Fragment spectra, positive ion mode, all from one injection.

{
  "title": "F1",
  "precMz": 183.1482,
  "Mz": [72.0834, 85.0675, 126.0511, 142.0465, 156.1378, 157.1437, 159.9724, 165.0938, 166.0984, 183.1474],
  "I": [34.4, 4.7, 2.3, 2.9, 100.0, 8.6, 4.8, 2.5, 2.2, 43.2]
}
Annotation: C10H19N2O+; most likely C10H18N2O as [M+H]+. No structure assigned. This scan alone may not settle the call. Elutes at 5.4 min.
Peak assignments: 156.1378: C9H18NO+ (loss of HCN); 183.1474: precursor
Candidates, with the chance of each: N-(1-cyano-2-methylpropyl)-3-methylbutanamide, CC(C)CC(=O)NC(C#N)C(C)C as [M+H]+ 7%; Valrocemide, CCCC(CCC)C(=O)NCC(N)=O as [M+H-H2O]+ 4%; N-(1-cyano-2-methylpropyl)-2,2-dimethylpropanamide, CC(C)C(C#N)NC(=O)C(C)(C)C as [M+H]+ 3%; none of these 86%

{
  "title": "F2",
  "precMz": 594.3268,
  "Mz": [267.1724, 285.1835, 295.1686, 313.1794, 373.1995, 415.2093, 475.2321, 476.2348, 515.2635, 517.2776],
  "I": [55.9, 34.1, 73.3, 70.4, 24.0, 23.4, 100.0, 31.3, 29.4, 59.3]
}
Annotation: C31H48NO10+; most likely C31H44O10 as [M+NH4]+. No structure assigned. This scan alone may not settle the call. Elutes at 5.2 min.
Peak assignments: 267.1724: C19H23O+; 285.1835: C19H25O2+; 295.1686: C20H23O2+; 313.1794: C20H25O3+; 373.1995: C22H29O5+; 415.2093: C24H31O6+ (loss of C7H17NO4); 475.2321: C26H35O8+ (loss of C5H13NO2); 515.2635: C29H39O8+ (loss of C2H9NO2); 517.2776: C29H41O8+ (loss of C2H7NO2)

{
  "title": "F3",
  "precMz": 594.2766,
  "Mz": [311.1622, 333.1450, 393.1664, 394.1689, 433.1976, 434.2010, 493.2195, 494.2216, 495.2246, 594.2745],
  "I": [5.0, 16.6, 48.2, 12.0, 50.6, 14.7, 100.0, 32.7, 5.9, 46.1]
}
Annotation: Candidate ion formulas, none certain: C26H44NO14+ 0.37. Elutes at 5.6 min.

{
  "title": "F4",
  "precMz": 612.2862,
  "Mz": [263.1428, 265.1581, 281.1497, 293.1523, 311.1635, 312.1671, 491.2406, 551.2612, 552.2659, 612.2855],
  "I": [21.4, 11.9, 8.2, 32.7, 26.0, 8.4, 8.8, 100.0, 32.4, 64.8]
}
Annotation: C32H44NaO10+; most likely C32H44O10 as [M+Na]+. No structure assigned. The selected precursor is its M+1 isotope peak. Elutes at 5.5 min.

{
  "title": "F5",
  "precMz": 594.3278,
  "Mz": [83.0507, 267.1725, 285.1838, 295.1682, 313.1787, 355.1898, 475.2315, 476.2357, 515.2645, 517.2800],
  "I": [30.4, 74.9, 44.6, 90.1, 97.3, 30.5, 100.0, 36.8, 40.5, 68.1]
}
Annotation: Fragments with one fitting formula: 83.0507 C5H7O+. Candidate ion formulas, none certain: C31H48NO10+ 0.16. Elutes at 5.3 min.

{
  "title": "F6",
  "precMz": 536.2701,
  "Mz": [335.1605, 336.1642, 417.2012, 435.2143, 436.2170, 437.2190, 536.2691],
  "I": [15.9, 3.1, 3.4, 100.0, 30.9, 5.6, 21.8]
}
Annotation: Candidate ion formulas, none certain: C24H42NO12+ 0.21. Elutes at 6.0 min.

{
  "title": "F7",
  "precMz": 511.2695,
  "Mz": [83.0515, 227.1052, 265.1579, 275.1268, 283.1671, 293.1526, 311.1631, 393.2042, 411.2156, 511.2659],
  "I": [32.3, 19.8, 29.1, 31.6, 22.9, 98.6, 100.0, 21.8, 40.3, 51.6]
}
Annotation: C30H39O7+; most likely C30H38O7 as [M+H]+. No structure assigned. Elutes at 5.6 min.
Peak assignments: 227.1052: C15H15O2+; 265.1579: C19H21O+; 275.1268: C16H19O4+; 283.1671: C19H23O2+; 293.1526: C20H21O2+; 311.1631: C20H23O3+; 393.2042: C25H29O4+ (loss of C5H10O3); 411.2156: C25H31O5+ (loss of C5H8O2); 511.2659: precursor

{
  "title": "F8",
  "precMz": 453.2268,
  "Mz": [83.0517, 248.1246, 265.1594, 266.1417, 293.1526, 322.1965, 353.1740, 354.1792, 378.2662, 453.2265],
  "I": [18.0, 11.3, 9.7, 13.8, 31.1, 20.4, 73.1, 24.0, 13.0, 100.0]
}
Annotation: Tentative composition C27H33O6+. This scan alone may not settle the call. Elutes at 5.7 min.
Peak assignments: 265.1594: C19H21O+ (loss of C8H12O5); 293.1526: C20H21O2+ (loss of C7H12O4); 353.1740: C22H25O4+ (loss of C5H8O2); 453.2265: precursor

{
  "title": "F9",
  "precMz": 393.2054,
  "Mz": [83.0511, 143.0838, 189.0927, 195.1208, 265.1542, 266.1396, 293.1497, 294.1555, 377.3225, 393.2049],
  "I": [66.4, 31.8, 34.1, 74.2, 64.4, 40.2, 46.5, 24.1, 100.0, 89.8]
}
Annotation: Tentative composition C25H29O4+. Another ion of the same compound would help confirm this. Some main peaks are unassigned, so the spectrum may be mixed. Elutes at 5.7 min.

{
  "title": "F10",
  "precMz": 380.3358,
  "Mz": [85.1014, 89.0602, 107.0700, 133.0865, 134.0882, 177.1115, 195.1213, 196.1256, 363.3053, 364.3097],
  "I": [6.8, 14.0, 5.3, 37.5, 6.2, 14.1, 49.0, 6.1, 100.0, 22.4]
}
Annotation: The ion is C20H46NO5+. Elutes at 5.7 min.

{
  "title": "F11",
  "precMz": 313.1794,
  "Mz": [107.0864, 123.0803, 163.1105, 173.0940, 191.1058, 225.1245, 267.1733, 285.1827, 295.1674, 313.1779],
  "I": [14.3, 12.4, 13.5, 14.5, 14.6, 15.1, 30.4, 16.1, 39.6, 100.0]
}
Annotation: Tentative composition C20H25O3+. This scan alone may not settle the call. Elutes at 6.0 min.
Peak assignments: 107.0864: C8H11+; 123.0803: C8H11O+ (loss of C12H14O2); 163.1105: C11H15O+ (loss of C9H10O2); 173.0940: C12H13O+ (loss of C8H12O2); 191.1058: C12H15O2+ (loss of C8H10O); 225.1245: C16H17O+ (loss of C4H8O2); 267.1733: C19H23O+ (loss of CH2O2); 285.1827: C19H25O2+ (loss of CO); 295.1674: C20H23O2+ (loss of H2O); 313.1779: precursor

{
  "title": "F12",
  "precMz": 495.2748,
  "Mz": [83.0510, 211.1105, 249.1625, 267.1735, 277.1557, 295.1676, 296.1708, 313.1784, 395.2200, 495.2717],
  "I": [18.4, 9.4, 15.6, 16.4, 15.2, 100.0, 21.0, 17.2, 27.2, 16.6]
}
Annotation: Tentative composition C30H39O6+. Elutes at 6.1 min.
Peak assignments: 211.1105: C15H15O+; 249.1625: C19H21+; 267.1735: C19H23O+; 277.1557: C20H21O+; 295.1676: C20H23O2+; 313.1784: C20H25O3+ (loss of C10H14O3); 395.2200: C25H31O4+ (loss of C5H8O2); 495.2717: precursor

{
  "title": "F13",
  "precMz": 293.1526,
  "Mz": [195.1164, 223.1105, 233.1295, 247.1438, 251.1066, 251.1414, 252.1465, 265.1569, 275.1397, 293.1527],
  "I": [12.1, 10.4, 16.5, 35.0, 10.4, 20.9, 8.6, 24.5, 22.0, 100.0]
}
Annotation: Tentative composition C20H21O2+. Possibly formed in the source. Elutes at 5.7 min.
Peak assignments: 195.1164: C15H15+ (loss of C5H6O2); 223.1105: C16H15O+ (loss of C4H6O); 233.1295: C18H17+ (loss of C2H4O2); 251.1066: C17H15O2+ (loss of C3H6); 251.1414: C18H19O+ (loss of C2H2O); 265.1569: C19H21O+ (loss of CO); 275.1397: C20H19O+ (loss of H2O); 293.1527: precursor

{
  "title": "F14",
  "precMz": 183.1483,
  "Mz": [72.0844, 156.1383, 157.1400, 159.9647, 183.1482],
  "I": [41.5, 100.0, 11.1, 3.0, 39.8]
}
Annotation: C10H19N2O+; most likely C10H18N2O as [M+H]+. No structure assigned. This scan alone may not settle the call. Elutes at 5.4 min.
Peak assignments: 156.1383: C9H18NO+ (loss of HCN); 183.1482: precursor
Candidates, with the chance of each: N-(1-cyano-2-methylpropyl)-3-methylbutanamide, CC(C)CC(=O)NC(C#N)C(C)C as [M+H]+ 7%; Valrocemide, CCCC(CCC)C(=O)NCC(N)=O as [M+H-H2O]+ 4%; N-(1-cyano-2-methylpropyl)-2,2-dimethylpropanamide, CC(C)C(C#N)NC(=O)C(C)(C)C as [M+H]+ 3%; none of these 86%

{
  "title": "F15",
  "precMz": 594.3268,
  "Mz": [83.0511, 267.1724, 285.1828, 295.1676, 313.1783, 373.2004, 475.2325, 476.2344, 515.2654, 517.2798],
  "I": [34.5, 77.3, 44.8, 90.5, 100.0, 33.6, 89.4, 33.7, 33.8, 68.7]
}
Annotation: Candidate ion formulas, none certain: C31H48NO10+ 0.15. Elutes at 5.3 min.

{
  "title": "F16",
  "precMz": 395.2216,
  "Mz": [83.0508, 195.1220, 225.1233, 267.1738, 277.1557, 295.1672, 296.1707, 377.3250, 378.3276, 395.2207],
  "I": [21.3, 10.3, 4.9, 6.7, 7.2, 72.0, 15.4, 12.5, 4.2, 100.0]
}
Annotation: Tentative composition C25H31O4+. Elutes at 6.0 min.
Peak assignments: 83.0508: C5H7O+; 267.1738: C19H23O+ (loss of C6H8O3); 277.1557: C20H21O+ (loss of C5H10O3); 295.1672: C20H23O2+ (loss of C5H8O2); 395.2207: precursor

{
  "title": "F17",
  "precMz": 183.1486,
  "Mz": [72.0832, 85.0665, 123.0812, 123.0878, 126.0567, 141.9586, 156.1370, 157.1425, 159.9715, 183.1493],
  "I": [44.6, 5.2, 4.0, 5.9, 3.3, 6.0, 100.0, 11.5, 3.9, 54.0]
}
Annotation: C10H19N2O+; most likely C10H18N2O as [M+H]+. No structure assigned. This scan alone may not settle the call. Elutes at 5.4 min.
Peak assignments: 85.0665: C5H9O+ (loss of C5H10N2); 123.0812: C8H11O+ (loss of C2H8N2); 156.1370: C9H18NO+ (loss of HCN); 183.1493: precursor
Candidates, with the chance of each: N-(1-cyano-2-methylpropyl)-3-methylbutanamide, CC(C)CC(=O)NC(C#N)C(C)C as [M+H]+ 7%; Valrocemide, CCCC(CCC)C(=O)NCC(N)=O as [M+H-H2O]+ 4%; N-(1-cyano-2-methylpropyl)-2,2-dimethylpropanamide, CC(C)C(C#N)NC(=O)C(C)(C)C as [M+H]+ 3%; none of these 86%

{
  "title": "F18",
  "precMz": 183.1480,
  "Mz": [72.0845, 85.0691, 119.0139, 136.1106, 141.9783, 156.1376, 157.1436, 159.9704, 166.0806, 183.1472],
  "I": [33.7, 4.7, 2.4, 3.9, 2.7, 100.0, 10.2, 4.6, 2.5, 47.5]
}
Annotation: C10H19N2O+; most likely C10H18N2O as [M+H]+. No structure assigned. This scan alone may not settle the call. Elutes at 5.8 min.
Peak assignments: 156.1376: C9H18NO+ (loss of HCN); 183.1472: precursor
Candidates, with the chance of each: N-(1-cyano-2-methylpropyl)-3-methylbutanamide, CC(C)CC(=O)NC(C#N)C(C)C as [M+H]+ 7%; Valrocemide, CCCC(CCC)C(=O)NCC(N)=O as [M+H-H2O]+ 4%; N-(1-cyano-2-methylpropyl)-2,2-dimethylpropanamide, CC(C)C(C#N)NC(=O)C(C)(C)C as [M+H]+ 3%; none of these 86%

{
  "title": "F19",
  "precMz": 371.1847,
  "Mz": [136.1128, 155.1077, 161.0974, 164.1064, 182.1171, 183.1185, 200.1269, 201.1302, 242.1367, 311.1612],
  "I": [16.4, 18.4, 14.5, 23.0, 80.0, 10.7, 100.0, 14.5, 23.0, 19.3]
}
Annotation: Mass differences fit C2H4O2 to 311.1612. Fragments with one fitting formula: 136.1128 C9H14N+. Elutes at 5.7 min.

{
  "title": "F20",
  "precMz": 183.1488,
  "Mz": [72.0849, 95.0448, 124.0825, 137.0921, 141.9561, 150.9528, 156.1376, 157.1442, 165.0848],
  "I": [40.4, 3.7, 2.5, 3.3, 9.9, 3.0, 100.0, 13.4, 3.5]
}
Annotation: C10H19N2O+; most likely C10H18N2O as [M+H]+. No structure assigned. This scan alone may not settle the call. Elutes at 6.1 min.
Peak assignments: 156.1376: C9H18NO+ (loss of HCN)
Candidates, with the chance of each: N-(1-cyano-2-methylpropyl)-3-methylbutanamide, CC(C)CC(=O)NC(C#N)C(C)C as [M+H]+ 7%; Valrocemide, CCCC(CCC)C(=O)NCC(N)=O as [M+H-H2O]+ 4%; N-(1-cyano-2-methylpropyl)-2,2-dimethylpropanamide, CC(C)C(C#N)NC(=O)C(C)(C)C as [M+H]+ 3%; none of these 86%

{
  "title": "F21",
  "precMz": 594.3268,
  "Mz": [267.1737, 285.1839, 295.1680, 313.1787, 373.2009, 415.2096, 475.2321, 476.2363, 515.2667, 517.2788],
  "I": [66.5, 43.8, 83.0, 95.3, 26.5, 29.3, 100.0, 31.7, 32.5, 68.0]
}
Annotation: C31H48NO10+; most likely C31H44O10 as [M+NH4]+. No structure assigned. Class: Prenol lipids. This scan alone may not settle the call. Elutes at 5.2 min.
Peak assignments: 267.1737: C19H23O+; 285.1839: C19H25O2+; 295.1680: C20H23O2+; 313.1787: C20H25O3+; 373.2009: C22H29O5+; 415.2096: C24H31O6+ (loss of C7H17NO4); 475.2321: C26H35O8+ (loss of C5H13NO2); 515.2667: C29H39O8+ (loss of C2H9NO2); 517.2788: C29H41O8+ (loss of C2H7NO2)

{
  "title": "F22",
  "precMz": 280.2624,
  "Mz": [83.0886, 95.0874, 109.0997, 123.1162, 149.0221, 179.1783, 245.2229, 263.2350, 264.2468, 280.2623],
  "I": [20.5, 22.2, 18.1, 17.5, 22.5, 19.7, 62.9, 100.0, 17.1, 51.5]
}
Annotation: A weak lead: FA 18:2 amide, C18H33NO, [M+H]+. Elutes at 5.9 min.
Peak assignments: 109.0997: C8H13+ (loss of C10H21NO); 123.1162: C9H15+ (loss of C9H19NO); 179.1783: C13H23+ (loss of C5H11NO); 263.2350: C18H31O+ (loss of NH3); 280.2623: precursor

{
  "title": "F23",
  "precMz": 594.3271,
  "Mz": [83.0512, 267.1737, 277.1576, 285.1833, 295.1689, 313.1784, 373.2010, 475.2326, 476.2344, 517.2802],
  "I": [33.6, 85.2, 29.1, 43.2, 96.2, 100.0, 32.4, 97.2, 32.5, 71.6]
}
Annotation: Candidate ion formulas, none certain: C31H48NO10+ 0.12. Elutes at 5.3 min.

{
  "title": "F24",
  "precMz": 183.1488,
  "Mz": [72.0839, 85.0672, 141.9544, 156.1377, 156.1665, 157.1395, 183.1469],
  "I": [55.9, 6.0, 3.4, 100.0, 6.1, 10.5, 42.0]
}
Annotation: C10H19N2O+; most likely C10H18N2O as [M+H]+. No structure assigned. This scan alone may not settle the call. Elutes at 5.3 min.
Peak assignments: 156.1377: C9H18NO+ (loss of HCN); 183.1469: precursor

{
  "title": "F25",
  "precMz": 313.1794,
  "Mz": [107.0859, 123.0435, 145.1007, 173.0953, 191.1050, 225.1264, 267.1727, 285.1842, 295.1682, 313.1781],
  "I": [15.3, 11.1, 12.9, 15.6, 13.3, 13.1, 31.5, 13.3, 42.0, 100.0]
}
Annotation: Tentative composition C20H25O3+. This scan alone may not settle the call. Elutes at 6.1 min.
Peak assignments: 107.0859: C8H11+; 123.0435: C7H7O2+ (loss of C13H18O); 145.1007: C11H13+ (loss of C9H12O3); 173.0953: C12H13O+ (loss of C8H12O2); 191.1050: C12H15O2+ (loss of C8H10O); 225.1264: C16H17O+ (loss of C4H8O2); 267.1727: C19H23O+ (loss of CH2O2); 285.1842: C19H25O2+ (loss of CO); 295.1682: C20H23O2+ (loss of H2O); 313.1781: precursor

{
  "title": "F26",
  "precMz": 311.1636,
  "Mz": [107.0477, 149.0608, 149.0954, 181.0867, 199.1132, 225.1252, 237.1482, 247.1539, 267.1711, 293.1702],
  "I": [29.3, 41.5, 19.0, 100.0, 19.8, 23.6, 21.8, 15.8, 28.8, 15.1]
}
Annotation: Tentative composition C20H23O3+. This scan alone may not settle the call. Elutes at 5.8 min.
Peak assignments: 107.0477: C7H7O+; 149.0608: C9H9O2+ (loss of C11H14O); 149.0954: C10H13O+ (loss of C10H10O2); 181.0867: C10H13O3+ (loss of C10H10); 199.1132: C14H15O+ (loss of C6H8O2); 225.1252: C16H17O+ (loss of C4H6O2); 267.1711: C19H23O+ (loss of CO2)

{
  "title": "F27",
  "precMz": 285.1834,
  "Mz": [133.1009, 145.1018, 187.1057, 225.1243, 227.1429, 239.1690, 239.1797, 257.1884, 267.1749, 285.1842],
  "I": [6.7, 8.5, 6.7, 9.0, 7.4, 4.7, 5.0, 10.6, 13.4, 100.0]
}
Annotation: Tentative composition C19H25O2+. Elutes at 6.1 min.
Peak assignments: 133.1009: C10H13+ (loss of C9H12O2); 145.1018: C11H13+ (loss of C8H12O2); 225.1243: C16H17O+ (loss of C3H8O); 227.1429: C16H19O+ (loss of C3H6O); 239.1797: C18H23+ (loss of CH2O2); 257.1884: C18H25O+ (loss of CO); 267.1749: C19H23O+ (loss of H2O); 285.1842: precursor

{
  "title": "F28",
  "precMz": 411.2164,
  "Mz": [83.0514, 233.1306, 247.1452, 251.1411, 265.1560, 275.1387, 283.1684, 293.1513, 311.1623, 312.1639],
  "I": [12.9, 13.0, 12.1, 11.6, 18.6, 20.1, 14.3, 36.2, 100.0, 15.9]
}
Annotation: Tentative composition C25H31O5+. This scan alone may not settle the call. Elutes at 5.6 min.
Peak assignments: 233.1306: C18H17+ (loss of C7H14O5); 247.1452: C19H19+ (loss of C6H12O5); 251.1411: C18H19O+ (loss of C7H12O4); 265.1560: C19H21O+ (loss of C6H10O4); 283.1684: C19H23O2+ (loss of C6H8O3); 293.1513: C20H21O2+ (loss of C5H10O3); 311.1623: C20H23O3+ (loss of C5H8O2)

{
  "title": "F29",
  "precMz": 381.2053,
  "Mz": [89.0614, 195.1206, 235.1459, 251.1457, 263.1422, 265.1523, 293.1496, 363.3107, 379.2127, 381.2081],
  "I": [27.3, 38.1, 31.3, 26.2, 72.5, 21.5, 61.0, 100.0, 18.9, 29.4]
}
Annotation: Mass differences fit C6H10O4 to 235.1459. Fragments with one fitting formula: 89.0614 C4H9O2+. Commonly read as 89.0614 (polyethylene glycol unit), though other structures fit. Elutes at 5.5 min.

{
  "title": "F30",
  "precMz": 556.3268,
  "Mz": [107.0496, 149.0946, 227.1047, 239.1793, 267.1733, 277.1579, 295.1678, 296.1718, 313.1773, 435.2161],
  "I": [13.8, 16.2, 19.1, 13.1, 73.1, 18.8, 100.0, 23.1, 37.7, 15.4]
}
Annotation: Candidate ion formulas, none certain: C32H46NO7+ 0.24. Elutes at 5.8 min.

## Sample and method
Source: Euphorbia segetalis
Mass spectrometer: Maxis II q-TOF
Preparation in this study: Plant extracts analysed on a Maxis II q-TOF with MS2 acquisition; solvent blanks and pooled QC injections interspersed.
Sample metadata: material: stem
Title: Various plant parts
Keywords: Euphorbia, LC-MS
